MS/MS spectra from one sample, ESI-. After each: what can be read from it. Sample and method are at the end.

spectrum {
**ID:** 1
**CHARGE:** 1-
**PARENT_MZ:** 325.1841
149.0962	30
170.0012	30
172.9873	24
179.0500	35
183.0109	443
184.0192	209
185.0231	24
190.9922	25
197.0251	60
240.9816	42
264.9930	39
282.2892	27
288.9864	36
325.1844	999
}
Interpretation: Low-mass fragments fit 149.0962 C10H13O-. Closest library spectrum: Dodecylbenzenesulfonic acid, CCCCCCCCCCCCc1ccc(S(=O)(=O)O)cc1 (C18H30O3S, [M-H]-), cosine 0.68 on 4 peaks; too weak to name it. Retention 10.0 min. Collision energy 24.

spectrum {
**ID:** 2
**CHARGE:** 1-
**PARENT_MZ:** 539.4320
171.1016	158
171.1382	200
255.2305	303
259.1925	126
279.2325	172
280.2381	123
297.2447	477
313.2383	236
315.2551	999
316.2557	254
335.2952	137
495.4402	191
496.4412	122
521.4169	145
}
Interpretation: Mass differences fit CO2 to 495.4402. Low-mass fragments fit 171.1382 C10H19O2-, 171.1016 C9H15O3-. Retention 10.1 min. Collision energy 41.

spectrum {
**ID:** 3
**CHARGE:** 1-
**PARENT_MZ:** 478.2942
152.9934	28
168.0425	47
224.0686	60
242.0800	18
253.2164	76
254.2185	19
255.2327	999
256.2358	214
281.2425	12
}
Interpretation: Tentative composition C23H45NO7P-. Retention 8.6 min. Collision energy 35.8.

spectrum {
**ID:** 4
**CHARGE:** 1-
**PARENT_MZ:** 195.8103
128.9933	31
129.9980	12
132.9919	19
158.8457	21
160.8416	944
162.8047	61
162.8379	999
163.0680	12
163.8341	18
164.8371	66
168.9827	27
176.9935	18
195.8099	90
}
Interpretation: Likely inorganic or metal-containing ion. (p = 0.80). Retention 8.7 min. Collision energy 13.2.

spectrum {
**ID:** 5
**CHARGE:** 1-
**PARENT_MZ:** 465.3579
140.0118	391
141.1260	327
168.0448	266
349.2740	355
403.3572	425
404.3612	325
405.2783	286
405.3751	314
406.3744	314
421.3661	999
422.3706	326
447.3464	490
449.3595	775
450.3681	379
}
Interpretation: Mass differences fit H2O to 447.3464, CO2 to 421.3661. Tentative composition C28H49O5-. This scan alone may not settle the call. Retention 9.7 min. Collision energy 35.

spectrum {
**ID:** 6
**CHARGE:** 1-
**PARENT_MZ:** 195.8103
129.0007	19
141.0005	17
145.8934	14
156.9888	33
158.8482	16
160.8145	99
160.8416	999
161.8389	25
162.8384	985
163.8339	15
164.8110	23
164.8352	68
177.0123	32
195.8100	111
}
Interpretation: Likely inorganic or metal-containing ion. (p = 0.80). Retention 9.7 min. Collision energy 13.2.

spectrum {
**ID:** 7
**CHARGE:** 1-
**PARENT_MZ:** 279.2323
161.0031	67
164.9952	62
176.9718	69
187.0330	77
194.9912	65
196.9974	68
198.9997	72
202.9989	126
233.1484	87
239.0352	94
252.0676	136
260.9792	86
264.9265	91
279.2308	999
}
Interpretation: Tentative composition C18H31O2-. This scan alone may not settle the call. Retention 8.8 min. Collision energy 20.

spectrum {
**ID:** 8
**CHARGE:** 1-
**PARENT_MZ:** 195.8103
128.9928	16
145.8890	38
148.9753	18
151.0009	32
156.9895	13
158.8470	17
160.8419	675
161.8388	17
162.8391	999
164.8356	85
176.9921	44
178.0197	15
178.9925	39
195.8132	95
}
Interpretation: Likely inorganic or metal-containing ion. (p = 0.80). Retention 9.5 min. Collision energy 13.2.

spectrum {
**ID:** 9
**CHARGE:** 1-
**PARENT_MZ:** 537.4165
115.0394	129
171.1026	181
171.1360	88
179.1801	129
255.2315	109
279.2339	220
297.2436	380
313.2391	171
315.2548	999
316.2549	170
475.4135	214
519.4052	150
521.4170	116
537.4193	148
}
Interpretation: Mass differences fit H2O to 519.4052. Low-mass fragments fit 115.0394 C5H7O3-. Retention 10.1 min. Collision energy 41.

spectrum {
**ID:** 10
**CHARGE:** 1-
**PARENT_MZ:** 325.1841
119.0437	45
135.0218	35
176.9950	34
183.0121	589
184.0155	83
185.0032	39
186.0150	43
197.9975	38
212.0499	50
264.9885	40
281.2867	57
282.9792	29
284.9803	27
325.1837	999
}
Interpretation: Composition C18H29O3S-; not identified further. This scan alone may not settle the call. Retention 9.8 min. Collision energy 24.

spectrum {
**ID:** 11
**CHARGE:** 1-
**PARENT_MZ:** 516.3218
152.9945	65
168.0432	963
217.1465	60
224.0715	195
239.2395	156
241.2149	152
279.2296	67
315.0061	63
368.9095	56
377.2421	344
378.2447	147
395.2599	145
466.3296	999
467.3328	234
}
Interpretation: Peaks explained: 279.2296 C18H31O2-, 241.2149 C15H29O2-. Tentative composition C24H52ClNO6P-. Retention 9.4 min. Collision energy 39.

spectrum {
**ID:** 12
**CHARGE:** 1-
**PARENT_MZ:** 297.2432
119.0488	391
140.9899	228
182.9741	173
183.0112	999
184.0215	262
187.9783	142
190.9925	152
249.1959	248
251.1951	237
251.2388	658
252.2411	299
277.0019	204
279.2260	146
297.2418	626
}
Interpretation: Mass differences fit CH2O2 to 251.2388. Composition C18H33O3-; not identified further. This scan alone may not settle the call. Some main peaks are unassigned, so the spectrum may be mixed. Retention 9.0 min. Collision energy 21.

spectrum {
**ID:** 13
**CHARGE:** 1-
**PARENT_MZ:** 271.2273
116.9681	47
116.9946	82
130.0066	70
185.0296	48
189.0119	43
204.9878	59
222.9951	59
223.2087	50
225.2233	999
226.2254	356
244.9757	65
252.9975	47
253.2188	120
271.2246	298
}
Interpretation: Composition C16H31O3-; not identified further. This scan alone may not settle the call. Retention 9.1 min. Collision energy 19.

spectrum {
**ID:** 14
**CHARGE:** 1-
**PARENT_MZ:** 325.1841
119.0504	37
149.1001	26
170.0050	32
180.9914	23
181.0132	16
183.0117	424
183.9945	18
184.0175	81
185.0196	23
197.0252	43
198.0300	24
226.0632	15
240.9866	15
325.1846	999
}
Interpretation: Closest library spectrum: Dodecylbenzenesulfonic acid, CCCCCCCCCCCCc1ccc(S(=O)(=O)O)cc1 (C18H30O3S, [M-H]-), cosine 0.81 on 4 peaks; too weak to name it. Retention 9.4 min. Collision energy 24.

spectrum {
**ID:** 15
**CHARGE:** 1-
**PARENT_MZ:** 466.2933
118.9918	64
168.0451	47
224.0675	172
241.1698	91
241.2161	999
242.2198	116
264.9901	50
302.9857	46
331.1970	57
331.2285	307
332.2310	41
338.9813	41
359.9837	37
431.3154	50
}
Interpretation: Tentative composition C29H40NO4-. (p = 0.68). Retention 8.7 min. Collision energy 35.

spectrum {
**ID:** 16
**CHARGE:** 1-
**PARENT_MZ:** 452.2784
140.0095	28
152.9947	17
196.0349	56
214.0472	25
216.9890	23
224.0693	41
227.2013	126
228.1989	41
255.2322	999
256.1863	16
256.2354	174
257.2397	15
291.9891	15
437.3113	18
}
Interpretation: Probably LPE 16:0, C21H44NO7P, as [M-H]-. (p = 0.78). Retention 8.6 min. Collision energy 34.

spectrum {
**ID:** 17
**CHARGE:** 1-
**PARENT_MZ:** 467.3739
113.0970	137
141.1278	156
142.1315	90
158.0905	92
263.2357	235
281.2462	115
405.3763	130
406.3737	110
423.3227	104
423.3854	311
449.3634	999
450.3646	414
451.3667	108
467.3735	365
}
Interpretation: Mass differences fit H2O to 449.3634, CO2 to 423.3854. Tentative composition C28H51O5-. This scan alone may not settle the call. Retention 9.9 min. Collision energy 35.

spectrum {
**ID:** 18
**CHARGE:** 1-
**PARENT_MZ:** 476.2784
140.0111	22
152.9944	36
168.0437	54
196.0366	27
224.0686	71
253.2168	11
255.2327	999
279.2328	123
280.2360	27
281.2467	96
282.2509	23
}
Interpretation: Tentative composition C23H43NO7P-. Retention 8.8 min. Collision energy 36.

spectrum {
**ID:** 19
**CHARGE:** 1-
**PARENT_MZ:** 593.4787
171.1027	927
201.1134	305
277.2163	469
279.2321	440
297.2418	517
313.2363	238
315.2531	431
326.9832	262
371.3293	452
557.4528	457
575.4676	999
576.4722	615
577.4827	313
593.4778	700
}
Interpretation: Mass differences fit H2O to 575.4676. Retention 10.1 min. Collision energy 45.

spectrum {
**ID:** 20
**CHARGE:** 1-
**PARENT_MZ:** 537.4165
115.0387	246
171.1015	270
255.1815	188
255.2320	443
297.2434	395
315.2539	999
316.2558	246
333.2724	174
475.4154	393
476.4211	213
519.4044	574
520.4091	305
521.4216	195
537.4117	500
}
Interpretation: Mass differences fit H2O to 519.4044. Low-mass fragments fit 115.0387 C5H7O3-. Retention 9.9 min. Collision energy 41.

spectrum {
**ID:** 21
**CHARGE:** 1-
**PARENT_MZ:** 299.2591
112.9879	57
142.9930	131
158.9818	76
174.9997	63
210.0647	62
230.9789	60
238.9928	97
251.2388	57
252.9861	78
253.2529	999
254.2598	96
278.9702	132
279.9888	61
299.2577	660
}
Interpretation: Mass differences fit CH2O2 to 253.2529. Tentative composition C18H35O3-. This scan alone may not settle the call. (p = 0.85). Retention 9.4 min. Collision energy 21.

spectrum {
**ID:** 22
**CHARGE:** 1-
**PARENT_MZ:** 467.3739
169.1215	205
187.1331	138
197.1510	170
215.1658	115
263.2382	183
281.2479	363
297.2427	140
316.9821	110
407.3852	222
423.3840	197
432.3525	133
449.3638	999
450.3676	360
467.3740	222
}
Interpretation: Mass differences fit H2O to 449.3638, CO2 to 423.3840. Tentative composition C28H51O5-. This scan alone may not settle the call. Retention 10.1 min. Collision energy 35.

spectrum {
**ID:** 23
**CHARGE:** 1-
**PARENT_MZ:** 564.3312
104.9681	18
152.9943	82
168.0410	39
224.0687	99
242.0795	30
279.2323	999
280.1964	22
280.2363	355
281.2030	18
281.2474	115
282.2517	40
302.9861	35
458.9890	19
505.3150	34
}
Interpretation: A weak lead: LPC 18:2, C26H50NO7P, [M+HCOO]-. (p = 0.53). Retention 8.8 min. Collision energy 43.

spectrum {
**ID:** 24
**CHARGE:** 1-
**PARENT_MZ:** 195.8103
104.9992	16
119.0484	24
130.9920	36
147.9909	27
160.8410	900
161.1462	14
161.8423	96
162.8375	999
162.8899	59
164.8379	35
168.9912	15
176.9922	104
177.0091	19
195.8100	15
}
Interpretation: Likely inorganic or metal-containing ion. (p = 0.80). Retention 10.1 min. Collision energy 13.2.

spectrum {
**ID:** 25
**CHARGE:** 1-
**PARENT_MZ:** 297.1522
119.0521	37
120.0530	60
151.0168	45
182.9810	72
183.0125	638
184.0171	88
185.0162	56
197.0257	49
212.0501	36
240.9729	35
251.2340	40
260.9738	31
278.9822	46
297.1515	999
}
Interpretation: Tentative composition C16H25O3S-. Retention 8.7 min. Collision energy 21.

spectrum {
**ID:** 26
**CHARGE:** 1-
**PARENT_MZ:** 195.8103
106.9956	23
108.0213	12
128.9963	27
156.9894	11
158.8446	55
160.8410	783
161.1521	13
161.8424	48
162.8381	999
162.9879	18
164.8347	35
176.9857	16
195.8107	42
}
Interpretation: Likely inorganic or metal-containing ion. (p = 0.80). Retention 9.3 min. Collision energy 13.2.

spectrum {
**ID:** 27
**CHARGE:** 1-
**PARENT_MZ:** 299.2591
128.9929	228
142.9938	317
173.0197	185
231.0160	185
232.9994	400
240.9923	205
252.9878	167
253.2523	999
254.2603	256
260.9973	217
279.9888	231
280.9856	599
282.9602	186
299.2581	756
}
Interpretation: Tentative composition C18H35O3-. This scan alone may not settle the call. Some main peaks are unassigned, so the spectrum may be mixed. Retention 9.2 min. Collision energy 21.

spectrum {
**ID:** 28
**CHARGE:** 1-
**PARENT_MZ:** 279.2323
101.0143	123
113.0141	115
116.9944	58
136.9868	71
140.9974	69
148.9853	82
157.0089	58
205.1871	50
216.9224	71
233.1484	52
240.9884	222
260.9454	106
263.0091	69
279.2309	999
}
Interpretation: Tentative composition C18H31O2-. This scan alone may not settle the call. Retention 8.6 min. Collision energy 20.

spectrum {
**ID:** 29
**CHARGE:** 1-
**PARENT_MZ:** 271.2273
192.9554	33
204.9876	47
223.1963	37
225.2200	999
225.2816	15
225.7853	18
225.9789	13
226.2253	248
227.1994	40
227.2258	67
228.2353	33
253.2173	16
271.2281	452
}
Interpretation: Composition C16H31O3-; not identified further. Class: Fatty Acyls. This scan alone may not settle the call. (p = 0.98). Retention 8.7 min. Collision energy 19.

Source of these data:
Sample origin: Homo sapiens
MS platform: Agilent 6550 QTOF
Preparation in this study: Chloroform-methanol (2:1) extraction split into aqueous and organic fractions, reconstituted in methanol-water with reserpine internal standard; HILIC and RPLC on Agilent 6550 Q-TOF, positive and negative ionization.
Sample: material: follicular fluid; clinical group: unexplained infertility; method: RPLC negative mode; sample source: Follicular fluid; fertility status: UI
Title: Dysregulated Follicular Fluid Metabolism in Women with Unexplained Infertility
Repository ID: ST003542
